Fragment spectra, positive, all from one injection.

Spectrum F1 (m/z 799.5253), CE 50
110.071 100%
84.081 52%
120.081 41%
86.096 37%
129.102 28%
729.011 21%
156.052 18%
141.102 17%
Fragments with one fitting formula: 141.102 C7H13N2O+, 129.102 C6H13N2O+, 120.081 C8H10N+, 110.071 C5H8N3+, 86.096 C5H12N+, 84.081 C5H10N+. Possible markers: 120.081 (phenylalanine immonium), 110.071 (histidine immonium), 86.096 (leucine or isoleucine immonium). No formula scored well. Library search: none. The spectrum may be mixed. Elutes at 1053 s.

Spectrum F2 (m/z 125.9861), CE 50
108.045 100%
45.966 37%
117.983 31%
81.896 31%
Likely inorganic or metal-containing ion. Confidence 0.65. Elutes at 1062 s.

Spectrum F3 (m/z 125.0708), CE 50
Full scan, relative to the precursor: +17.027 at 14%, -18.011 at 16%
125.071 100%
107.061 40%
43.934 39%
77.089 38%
Likely formula C6H8N2O ([M+H]+, ion C6H9N2O+). Elutes at 1062 s.

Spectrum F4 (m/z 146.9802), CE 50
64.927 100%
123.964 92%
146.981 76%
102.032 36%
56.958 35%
Likely inorganic or metal-containing ion. Confidence 0.65. Elutes at 1065 s.

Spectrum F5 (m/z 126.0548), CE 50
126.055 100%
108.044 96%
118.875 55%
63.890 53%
Composition C6H8NO2+; not identified further. The spectrum may be mixed. Elutes at 1072 s.

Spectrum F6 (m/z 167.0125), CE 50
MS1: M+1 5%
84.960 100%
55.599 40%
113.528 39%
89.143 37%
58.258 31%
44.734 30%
Probably not a sample metabolite as such: calcium adduct ion, CaC5H7N2O2+. A better scan would help confirm this. Confidence 0.85. Elutes at 1080 s.

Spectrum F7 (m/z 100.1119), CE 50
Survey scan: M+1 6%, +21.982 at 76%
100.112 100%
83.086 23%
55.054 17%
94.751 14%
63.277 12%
Composition C6H14N+; not identified further. Confidence 1.00. Elutes at 1172 s.
Peak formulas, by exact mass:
- 100.112: C6H14N+ precursor
- 83.086: C6H11+
- 55.054: C4H7+

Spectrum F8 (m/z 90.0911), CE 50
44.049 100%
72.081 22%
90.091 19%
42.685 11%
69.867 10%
Likely formula C4H11NO ([M+H]+, ion C4H12NO+). Class: Organonitrogen compounds. Confidence 0.99. The spectrum may be mixed. Elutes at 1197 s.
Ranked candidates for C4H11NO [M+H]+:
- 0.40 Dimethylethanolamine, CN(C)CCO
- 0.12 2-(ethylamino)ethanol, CCNCCO
- 0.04 3-(methylamino)propan-1-ol, CNCCCO
- 0.44 none of these
Peak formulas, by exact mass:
- 90.091: C4H12NO+ precursor
- 72.081: C4H10N+
- 44.049: C2H6N+

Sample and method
Organism or sample type: Homo sapiens (uninfected)
MS platform: Thermo Orbitrap Exploris 240
Material: red blood cells
Dose: 41 µM
Health: uninfected
Time: 12 h
This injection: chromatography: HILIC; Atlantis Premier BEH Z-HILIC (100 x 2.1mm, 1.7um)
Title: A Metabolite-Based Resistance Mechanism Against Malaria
